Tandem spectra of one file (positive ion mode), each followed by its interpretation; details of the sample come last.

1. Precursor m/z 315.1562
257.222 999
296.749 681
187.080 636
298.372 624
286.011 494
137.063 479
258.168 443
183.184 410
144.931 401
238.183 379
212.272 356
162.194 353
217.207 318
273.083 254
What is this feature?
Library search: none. No confident formula. RT 0.2 min.

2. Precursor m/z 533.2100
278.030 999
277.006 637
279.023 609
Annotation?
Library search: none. Tentative formulas, best first: C24H34N2NaO10+ (80% of fragment height). RT 2.8 min.

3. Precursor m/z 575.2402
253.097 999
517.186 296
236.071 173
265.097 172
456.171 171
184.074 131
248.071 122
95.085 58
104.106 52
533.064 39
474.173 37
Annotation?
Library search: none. No confident formula. Low-mass fragments fit 104.106 C5H14NO+, 95.085 C7H11+. RT 3.1 min.

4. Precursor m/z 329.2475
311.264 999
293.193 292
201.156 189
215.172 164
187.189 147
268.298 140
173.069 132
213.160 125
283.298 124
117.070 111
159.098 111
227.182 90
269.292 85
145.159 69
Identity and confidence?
Ion formula probably C22H33O2+. Some main peaks are unassigned, so the spectrum may be mixed. RT 5.1 min.

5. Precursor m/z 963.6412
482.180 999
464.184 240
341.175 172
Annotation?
Ion formula probably C46H97N2O14P2+. This ion alone may not settle the call. RT 9.5 min.

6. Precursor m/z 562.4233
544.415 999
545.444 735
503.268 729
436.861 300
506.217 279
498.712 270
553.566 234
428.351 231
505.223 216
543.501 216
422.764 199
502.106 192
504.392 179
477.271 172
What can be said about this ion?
Ion formula probably C30H61NO6P+. Some main peaks are unassigned, so the spectrum may be mixed. RT 10.7 min.

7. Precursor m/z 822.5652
184.074 999 C5H15NO4P+
639.488 167 C41H68O3P+ loss of C5H13NO6
386.168 83
604.335 81
185.077 55
638.486 41
763.481 37
What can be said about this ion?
Likely the lipid PC 38:6;O (C46H80NO9P, [M+H]+). Estimated probability 0.85. RT 12.3 min.

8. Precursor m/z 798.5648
184.073 999 C5H15NO4P+
615.487 369 C38H65NO5+•
614.483 306 C39H67O3P+•
739.478 103
227.201 91 C14H27O2+
738.474 81
798.574 71 precursor
613.480 56
146.982 53
185.077 42
228.204 38
Best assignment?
Likely the lipid PC 36:4;O (C44H80NO9P, [M+H]+). Estimated probability 0.85. RT 12.5 min.

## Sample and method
Organism: Homo sapiens
Instrument: LTQ Velos ETD
This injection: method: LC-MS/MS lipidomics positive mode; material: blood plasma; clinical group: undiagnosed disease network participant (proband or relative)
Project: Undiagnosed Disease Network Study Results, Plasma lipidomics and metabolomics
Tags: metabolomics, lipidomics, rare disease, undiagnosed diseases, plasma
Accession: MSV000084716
